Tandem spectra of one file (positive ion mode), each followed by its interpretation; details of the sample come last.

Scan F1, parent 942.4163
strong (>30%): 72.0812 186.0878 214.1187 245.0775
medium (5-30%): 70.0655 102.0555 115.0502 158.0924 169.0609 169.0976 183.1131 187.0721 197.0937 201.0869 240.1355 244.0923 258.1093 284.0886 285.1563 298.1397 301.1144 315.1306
Low-mass fragments fit 169.0976 C8H13N2O2+, 169.0609 C7H9N2O3+, 158.0924 C6H12N3O2+, 115.0502 C4H7N2O2+, 102.0555 C4H8NO2+, 72.0812 C4H10N+, 70.0655 C4H8N+. Often a marker: 70.0655 (proline immonium); isomers are possible. No formula scored well. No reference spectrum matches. Retention 159 s.

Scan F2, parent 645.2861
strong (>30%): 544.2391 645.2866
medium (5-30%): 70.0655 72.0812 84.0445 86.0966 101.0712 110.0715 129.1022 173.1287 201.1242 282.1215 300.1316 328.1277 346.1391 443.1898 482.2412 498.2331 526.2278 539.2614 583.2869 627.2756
Likely formula C28H42N6O10 ([M+Na]+, ion C28H42N6NaO10+). Class: Polypeptides. This ion alone may not settle the call. Confidence 0.86. Retention 141 s.
Annotated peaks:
- 70.0655 C4H8N+
- 72.0812 C4H10N+
- 84.0445 C4H6NO+
- 86.0966 C5H12N+
- 101.0712 C4H9N2O+
- 110.0715 C5H8N3+
- 129.1022 C6H13N2O+
- 173.1287 C8H17N2O2+
- 201.1242 C9H17N2O3+
- 282.1215 C14H17N3NaO2+
- 328.1277 C15H19N3NaO4+
- 526.2278 C24H33N5NaO7+
- 583.2869 C27H40N6NaO7+
- 627.2756 C28H40N6NaO9+
- 645.2866 C28H42N6NaO10+ precursor

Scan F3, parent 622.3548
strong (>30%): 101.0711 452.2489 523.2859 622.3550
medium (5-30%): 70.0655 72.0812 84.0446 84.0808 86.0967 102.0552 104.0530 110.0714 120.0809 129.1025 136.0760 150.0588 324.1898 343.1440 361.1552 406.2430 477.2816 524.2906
Low-mass fragments fit 136.0760 C8H10NO+, 129.1025 C6H13N2O+, 120.0809 C8H10N+, 110.0714 C5H8N3+, 102.0552 C4H8NO2+, 101.0711 C4H9N2O+, 86.0967 C5H12N+, 84.0808 C5H10N+, 84.0446 C4H6NO+, 72.0812 C4H10N+, 70.0655 C4H8N+. Often a marker: 136.0760 (tyrosine immonium), 120.0809 (phenylalanine immonium), 110.0714 (histidine immonium); isomers are possible. No formula scored well. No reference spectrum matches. Retention 157 s.

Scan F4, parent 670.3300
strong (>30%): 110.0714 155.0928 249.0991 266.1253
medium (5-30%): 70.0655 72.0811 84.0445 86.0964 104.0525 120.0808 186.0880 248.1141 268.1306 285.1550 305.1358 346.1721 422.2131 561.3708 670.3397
Low-mass fragments fit 155.0928 C6H11N4O+, 120.0808 C8H10N+, 110.0714 C5H8N3+, 86.0964 C5H12N+, 84.0445 C4H6NO+, 72.0811 C4H10N+, 70.0655 C4H8N+. Often a marker: 110.0714 (histidine immonium), 70.0655 (proline immonium); isomers are possible. Tentative formulas, best first: C30H48N5O12+ (93% of fragment height). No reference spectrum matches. Retention 122 s.

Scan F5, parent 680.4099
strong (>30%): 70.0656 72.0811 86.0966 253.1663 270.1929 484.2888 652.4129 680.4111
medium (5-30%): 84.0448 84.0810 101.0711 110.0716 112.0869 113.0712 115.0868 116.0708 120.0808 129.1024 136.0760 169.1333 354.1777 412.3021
Tentative composition C31H54N9O8+. This ion alone may not settle the call. Confidence 0.57. Retention 143 s.
Annotated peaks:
- 70.0656 C4H8N+
- 72.0811 C4H10N+
- 84.0448 C4H6NO+
- 84.0810 C5H10N+
- 86.0966 C5H12N+
- 101.0711 C4H9N2O+
- 110.0716 C5H8N3+
- 112.0869 C5H10N3+
- 113.0712 C5H9N2O+
- 115.0868 C5H11N2O+
- 116.0708 C5H10NO2+
- 120.0808 C8H10N+
- 129.1024 C6H13N2O+
- 136.0760 C8H10NO+
- 169.1333 C9H17N2O+
- 253.1663 C12H21N4O2+
- 270.1929 C12H24N5O2+
- 484.2888 C21H38N7O6+
- 652.4129 C30H54N9O7+
- 680.4111 C31H54N9O8+ precursor

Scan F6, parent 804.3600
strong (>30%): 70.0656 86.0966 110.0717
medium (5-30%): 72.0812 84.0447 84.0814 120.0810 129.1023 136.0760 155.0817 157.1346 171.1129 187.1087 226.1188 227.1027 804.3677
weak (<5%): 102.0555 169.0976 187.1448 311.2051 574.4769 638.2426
Low-mass fragments fit 171.1129 C8H15N2O2+, 155.0817 C7H11N2O2+, 136.0760 C8H10NO+, 129.1023 C6H13N2O+, 120.0810 C8H10N+, 110.0717 C5H8N3+, 86.0966 C5H12N+, 84.0814 C5H10N+, 84.0447 C4H6NO+, 72.0812 C4H10N+, 70.0656 C4H8N+. Often a marker: 120.0810 (phenylalanine immonium), 110.0717 (histidine immonium), 86.0966 (leucine or isoleucine immonium); isomers are possible. No formula scored well. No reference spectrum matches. Retention 190 s.

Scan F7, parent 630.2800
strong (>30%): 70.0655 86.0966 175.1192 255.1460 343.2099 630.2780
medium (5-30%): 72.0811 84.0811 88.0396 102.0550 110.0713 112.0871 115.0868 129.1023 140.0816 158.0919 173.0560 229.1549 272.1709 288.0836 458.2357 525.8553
Low-mass fragments fit 173.0560 C6H9N2O4+, 140.0816 C6H10N3O+, 129.1023 C6H13N2O+, 115.0868 C5H11N2O+, 112.0871 C5H10N3+, 110.0713 C5H8N3+, 102.0550 C4H8NO2+, 88.0396 C3H6NO2+, 86.0966 C5H12N+, 84.0811 C5H10N+, 72.0811 C4H10N+, 70.0655 C4H8N+. Often a marker: 86.0966 (leucine or isoleucine immonium), 70.0655 (proline immonium); isomers are possible. No formula scored well. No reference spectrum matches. Retention 120 s.

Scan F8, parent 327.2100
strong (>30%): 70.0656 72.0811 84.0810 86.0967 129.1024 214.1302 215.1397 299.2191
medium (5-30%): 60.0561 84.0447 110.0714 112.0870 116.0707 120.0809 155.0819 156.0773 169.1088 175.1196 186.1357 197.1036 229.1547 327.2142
Low-mass fragments fit 155.0819 C7H11N2O2+, 129.1024 C6H13N2O+, 120.0809 C8H10N+, 116.0707 C5H10NO2+, 112.0870 C5H10N3+, 110.0714 C5H8N3+, 86.0967 C5H12N+, 84.0810 C5H10N+, 84.0447 C4H6NO+, 72.0811 C4H10N+, 70.0656 C4H8N+. Often a marker: 120.0809 (phenylalanine immonium), 110.0714 (histidine immonium), 86.0967 (leucine or isoleucine immonium); isomers are possible. No formula scored well. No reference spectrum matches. Retention 125 s.

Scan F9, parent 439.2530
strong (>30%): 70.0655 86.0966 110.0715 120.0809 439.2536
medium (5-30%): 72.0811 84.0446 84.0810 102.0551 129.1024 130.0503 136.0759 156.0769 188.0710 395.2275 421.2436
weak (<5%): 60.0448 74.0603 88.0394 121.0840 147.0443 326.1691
Mass differences fit H2O to 421.2436. Low-mass fragments fit 156.0769 C6H10N3O2+, 136.0759 C8H10NO+, 130.0503 C5H8NO3+, 129.1024 C6H13N2O+, 120.0809 C8H10N+, 110.0715 C5H8N3+, 102.0551 C4H8NO2+, 88.0394 C3H6NO2+, 86.0966 C5H12N+, 84.0810 C5H10N+, 84.0446 C4H6NO+, 74.0603 C3H8NO+, 72.0811 C4H10N+, 70.0655 C4H8N+, 60.0448 C2H6NO+. Often a marker: 136.0759 (tyrosine immonium), 120.0809 (phenylalanine immonium), 110.0715 (histidine immonium); isomers are possible. Tentative formulas, best first: C19H36N4NaO6+ (100% of fragment height). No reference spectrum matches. Retention 165 s.

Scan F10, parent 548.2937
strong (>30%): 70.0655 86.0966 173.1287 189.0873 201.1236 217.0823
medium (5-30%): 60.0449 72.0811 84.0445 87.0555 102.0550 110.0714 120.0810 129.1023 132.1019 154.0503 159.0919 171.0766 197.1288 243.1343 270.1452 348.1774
Likely formula C23H41N5O10 ([M+H]+, ion C23H42N5O10+). Confidence 0.89. Retention 159 s.
Annotated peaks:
- 60.0449 C2H6NO+
- 70.0655 C4H8N+
- 72.0811 C4H10N+
- 84.0445 C4H6NO+
- 86.0966 C5H12N+
- 87.0555 C3H7N2O+
- 102.0550 C4H8NO2+
- 110.0714 C5H8N3+
- 120.0810 C8H10N+
- 129.1023 C6H13N2O+
- 132.1019 C6H14NO2+
- 154.0503 C7H8NO3+
- 159.0919 C10H11N2+
- 171.0766 C7H11N2O3+
- 173.1287 C8H17N2O2+
- 189.0873 C7H13N2O4+
- 197.1288 C10H17N2O2+
- 201.1236 C9H17N2O3+
- 217.0823 C8H13N2O5+
- 243.1343 C11H19N2O4+
- 270.1452 C12H20N3O4+
- 348.1774 C14H26N3O7+

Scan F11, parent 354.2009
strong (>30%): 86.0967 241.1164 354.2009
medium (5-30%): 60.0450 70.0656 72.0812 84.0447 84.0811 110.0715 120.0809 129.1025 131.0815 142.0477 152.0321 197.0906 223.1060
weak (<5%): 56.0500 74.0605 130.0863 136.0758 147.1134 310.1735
Likely formula C15H29N3O5 ([M+Na]+, ion C15H29N3NaO5+). Confidence 0.88. Retention 135 s.
Annotated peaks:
- 56.0500 C3H6N+
- 60.0450 C2H6NO+
- 70.0656 C4H8N+
- 72.0812 C4H10N+
- 74.0605 C3H8NO+
- 84.0447 C4H6NO+
- 84.0811 C5H10N+
- 86.0967 C5H12N+
- 110.0715 C5H8N3+
- 120.0809 C8H10N+
- 129.1025 C6H13N2O+
- 130.0863 C6H12NO2+
- 131.0815 C5H11N2O2+
- 136.0758 C8H10NO+
- 142.0477 C4H9NNaO3+
- 147.1134 C6H15N2O2+
- 152.0321 C5H7NNaO3+
- 197.0906 C7H14N2NaO3+
- 223.1060 C9H16N2NaO3+
- 241.1164 C9H18N2NaO4+
- 310.1735 C13H25N3NaO4+
- 354.2009 C15H29N3NaO5+ precursor
Candidates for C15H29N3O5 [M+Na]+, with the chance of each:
- Val-Thr-Ile, CCC(C)C(NC(=O)C(NC(=O)C(N)C(C)C)C(C)O)C(=O)O (11%)
- Val-Thr-Leu, CC(C)CC(NC(=O)C(NC(=O)C(N)C(C)C)C(C)O)C(=O)O (3%)
- other (86%)

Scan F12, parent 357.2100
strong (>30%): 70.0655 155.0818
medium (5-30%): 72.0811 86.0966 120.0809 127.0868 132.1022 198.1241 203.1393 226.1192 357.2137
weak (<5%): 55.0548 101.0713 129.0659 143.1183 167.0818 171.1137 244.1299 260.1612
Low-mass fragments fit 155.0818 C7H11N2O2+, 132.1022 C6H14NO2+, 127.0868 C6H11N2O+, 120.0809 C8H10N+, 86.0966 C5H12N+, 72.0811 C4H10N+, 70.0655 C4H8N+. Often a marker: 86.0966 (leucine or isoleucine immonium), 70.0655 (proline immonium); isomers are possible. No formula scored well. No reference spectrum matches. Retention 216 s.

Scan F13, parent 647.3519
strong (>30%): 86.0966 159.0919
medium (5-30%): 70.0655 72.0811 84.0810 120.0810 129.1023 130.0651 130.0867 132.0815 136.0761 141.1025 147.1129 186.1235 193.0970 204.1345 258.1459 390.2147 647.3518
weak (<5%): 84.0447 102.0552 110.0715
Low-mass fragments fit 159.0919 C10H11N2+, 147.1129 C6H15N2O2+, 141.1025 C7H13N2O+, 136.0761 C8H10NO+, 132.0815 C9H10N+, 130.0867 C6H12NO2+, 130.0651 C9H8N+, 129.1023 C6H13N2O+, 120.0810 C8H10N+, 86.0966 C5H12N+, 84.0810 C5H10N+, 72.0811 C4H10N+, 70.0655 C4H8N+. Often a marker: 159.0919 (tryptophan immonium), 86.0966 (leucine or isoleucine immonium), 84.0810 (lysine or pipecolate immonium); isomers are possible. No formula scored well. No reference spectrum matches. Retention 157 s.

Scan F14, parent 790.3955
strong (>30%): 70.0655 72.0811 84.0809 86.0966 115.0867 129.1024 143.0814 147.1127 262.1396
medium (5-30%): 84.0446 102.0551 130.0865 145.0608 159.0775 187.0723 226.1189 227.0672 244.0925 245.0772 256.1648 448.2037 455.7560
Low-mass fragments fit 147.1127 C6H15N2O2+, 145.0608 C5H9N2O3+, 143.0814 C6H11N2O2+, 130.0865 C6H12NO2+, 129.1024 C6H13N2O+, 115.0867 C5H11N2O+, 102.0551 C4H8NO2+, 86.0966 C5H12N+, 84.0809 C5H10N+, 84.0446 C4H6NO+, 72.0811 C4H10N+, 70.0655 C4H8N+. Often a marker: 86.0966 (leucine or isoleucine immonium), 84.0809 (lysine or pipecolate immonium), 84.0446 (glutamate or glutamine fragment); isomers are possible. No formula scored well. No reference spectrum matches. Retention 147 s.

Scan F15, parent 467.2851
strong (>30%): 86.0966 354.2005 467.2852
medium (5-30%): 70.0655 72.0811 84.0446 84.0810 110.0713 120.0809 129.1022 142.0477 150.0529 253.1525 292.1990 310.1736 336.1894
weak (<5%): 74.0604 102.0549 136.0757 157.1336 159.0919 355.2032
Likely formula C21H40N4O6 ([M+Na]+, ion C21H40N4NaO6+). Confidence 0.90. Retention 175 s.
Annotated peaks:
- 70.0655 C4H8N+
- 72.0811 C4H10N+
- 74.0604 C3H8NO+
- 84.0446 C4H6NO+
- 84.0810 C5H10N+
- 86.0966 C5H12N+
- 102.0549 C4H8NO2+
- 110.0713 C5H8N3+
- 120.0809 C8H10N+
- 129.1022 C6H13N2O+
- 136.0757 C8H10NO+
- 142.0477 C4H9NNaO3+
- 150.0529 C6H9NNaO2+
- 157.1336 C8H17N2O+
- 159.0919 C10H11N2+
- 253.1525 C11H22N2NaO3+
- 292.1990 C14H27N3NaO2+
- 310.1736 C13H25N3NaO4+
- 336.1894 C15H27N3NaO4+
- 354.2005 C15H29N3NaO5+
- 467.2852 C21H40N4NaO6+ precursor

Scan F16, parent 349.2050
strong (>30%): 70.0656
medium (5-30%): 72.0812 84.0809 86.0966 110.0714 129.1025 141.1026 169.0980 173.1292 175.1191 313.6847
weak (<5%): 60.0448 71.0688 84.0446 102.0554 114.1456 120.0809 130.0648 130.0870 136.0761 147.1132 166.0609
Low-mass fragments fit 141.1026 C7H13N2O+, 129.1025 C6H13N2O+, 110.0714 C5H8N3+, 86.0966 C5H12N+, 84.0809 C5H10N+, 72.0812 C4H10N+, 70.0656 C4H8N+. Often a marker: 86.0966 (leucine or isoleucine immonium), 84.0809 (lysine or pipecolate immonium), 70.0656 (proline immonium); isomers are possible. No formula scored well. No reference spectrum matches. Retention 110 s.

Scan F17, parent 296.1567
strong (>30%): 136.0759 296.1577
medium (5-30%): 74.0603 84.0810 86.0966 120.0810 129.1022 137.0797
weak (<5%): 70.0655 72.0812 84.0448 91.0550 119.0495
Low-mass fragments fit 129.1022 C6H13N2O+, 86.0966 C5H12N+, 84.0810 C5H10N+, 74.0603 C3H8NO+. Often a marker: 86.0966 (leucine or isoleucine immonium); isomers are possible. No formula scored well. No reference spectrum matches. Retention 107 s.

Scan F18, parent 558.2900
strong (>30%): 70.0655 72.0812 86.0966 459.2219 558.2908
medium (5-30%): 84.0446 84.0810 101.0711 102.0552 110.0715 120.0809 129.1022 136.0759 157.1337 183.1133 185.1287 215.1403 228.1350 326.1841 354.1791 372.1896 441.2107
Low-mass fragments fit 157.1337 C8H17N2O+, 136.0759 C8H10NO+, 129.1022 C6H13N2O+, 120.0809 C8H10N+, 110.0715 C5H8N3+, 102.0552 C4H8NO2+, 101.0711 C4H9N2O+, 86.0966 C5H12N+, 84.0810 C5H10N+, 84.0446 C4H6NO+, 72.0812 C4H10N+, 70.0655 C4H8N+. Often a marker: 120.0809 (phenylalanine immonium), 110.0715 (histidine immonium), 86.0966 (leucine or isoleucine immonium); isomers are possible. No formula scored well. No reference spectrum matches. Retention 175 s.

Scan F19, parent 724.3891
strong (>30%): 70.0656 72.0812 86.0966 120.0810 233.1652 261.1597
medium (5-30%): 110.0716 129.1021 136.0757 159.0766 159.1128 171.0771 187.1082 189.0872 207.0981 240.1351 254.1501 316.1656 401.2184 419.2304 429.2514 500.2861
Tentative composition C33H54N7O11+. This ion alone may not settle the call. Confidence 0.52. Retention 165 s.
Annotated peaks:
- 70.0656 C4H8N+
- 72.0812 C4H10N+
- 86.0966 C5H12N+
- 110.0716 C5H8N3+
- 120.0810 C8H10N+
- 129.1021 C6H13N2O+
- 136.0757 C8H10NO+
- 159.0766 C6H11N2O3+
- 159.1128 C7H15N2O2+
- 171.0771 C7H11N2O3+
- 187.1082 C8H15N2O3+
- 189.0872 C7H13N2O4+
- 207.0981 C7H15N2O5+
- 233.1652 C14H21N2O+
- 240.1351 C11H18N3O3+
- 254.1501 C12H20N3O3+
- 261.1597 C15H21N2O2+
- 316.1656 C17H22N3O3+
- 419.2304 C21H31N4O5+
- 429.2514 C23H33N4O4+

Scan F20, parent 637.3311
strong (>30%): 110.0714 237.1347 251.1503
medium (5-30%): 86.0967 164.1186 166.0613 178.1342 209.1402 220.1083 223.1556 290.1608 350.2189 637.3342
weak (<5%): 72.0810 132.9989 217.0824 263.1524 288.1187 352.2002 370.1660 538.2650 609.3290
Tentative composition C28H45N8O9+. This ion alone may not settle the call. Confidence 0.65. Retention 108 s.
Annotated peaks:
- 86.0967 C5H12N+
- 110.0714 C5H8N3+
- 164.1186 C9H14N3+
- 166.0613 C7H8N3O2+
- 178.1342 C10H16N3+
- 209.1402 C10H17N4O+
- 217.0824 C8H13N2O5+
- 220.1083 C11H14N3O2+
- 223.1556 C11H19N4O+
- 237.1347 C11H17N4O2+
- 288.1187 C11H18N3O6+
- 637.3342 C28H45N8O9+ precursor

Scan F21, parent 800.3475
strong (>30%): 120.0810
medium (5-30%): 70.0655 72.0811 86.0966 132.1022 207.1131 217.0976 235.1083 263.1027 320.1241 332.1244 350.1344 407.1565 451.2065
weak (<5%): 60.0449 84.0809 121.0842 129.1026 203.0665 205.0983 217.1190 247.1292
Likely formula C37H49N7O13 ([M+H]+, ion C37H50N7O13+). Confidence 0.78. Retention 199 s.
Annotated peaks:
- 70.0655 C4H8N+
- 72.0811 C4H10N+
- 84.0809 C5H10N+
- 86.0966 C5H12N+
- 120.0810 C8H10N+
- 129.1026 C6H13N2O+
- 132.1022 C6H14NO2+
- 203.0665 C7H11N2O5+
- 205.0983 C11H13N2O2+
- 207.1131 C11H15N2O2+
- 217.0976 C12H13N2O2+
- 235.1083 C12H15N2O3+
- 247.1292 C10H19N2O5+
- 263.1027 C13H15N2O4+
- 320.1241 C15H18N3O5+
- 332.1244 C16H18N3O5+
- 350.1344 C16H20N3O6+

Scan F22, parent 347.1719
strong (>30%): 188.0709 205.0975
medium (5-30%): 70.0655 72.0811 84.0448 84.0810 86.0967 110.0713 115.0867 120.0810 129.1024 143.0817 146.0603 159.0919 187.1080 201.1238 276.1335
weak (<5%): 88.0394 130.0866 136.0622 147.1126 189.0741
Likely CC(N)C(=O)NC(C)C(=O)NC(Cc1c[nH]c2ccccc12)C(=O)O or a close isomer (C17H22N4O4, [M+H]+). Confidence 0.72. Retention 124 s.
Annotated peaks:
- 70.0655 C4H8N+
- 72.0811 C4H10N+
- 84.0448 C4H6NO+
- 84.0810 C5H10N+
- 86.0967 C5H12N+
- 110.0713 C5H8N3+
- 115.0867 C5H11N2O+
- 120.0810 C8H10N+
- 129.1024 C6H13N2O+
- 130.0866 C6H12NO2+
- 143.0817 C6H11N2O2+
- 146.0603 C9H8NO+
- 147.1126 C6H15N2O2+
- 159.0919 C10H11N2+
- 187.1080 C8H15N2O3+
- 188.0709 C11H10NO2+
- 201.1238 C9H17N2O3+
- 205.0975 C11H13N2O2+
Candidates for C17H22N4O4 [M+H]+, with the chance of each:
- CC(N)C(=O)NC(C)C(=O)NC(Cc1c[nH]c2ccccc12)C(=O)O (72%)
- other (28%)

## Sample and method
Species: Mus musculus
Instrument: Q Exactive
Material: colon
Extract: methanol-water (1:1)
Method: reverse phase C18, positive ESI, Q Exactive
Study: ABX 3D Mouse Plates 1-16
Accession: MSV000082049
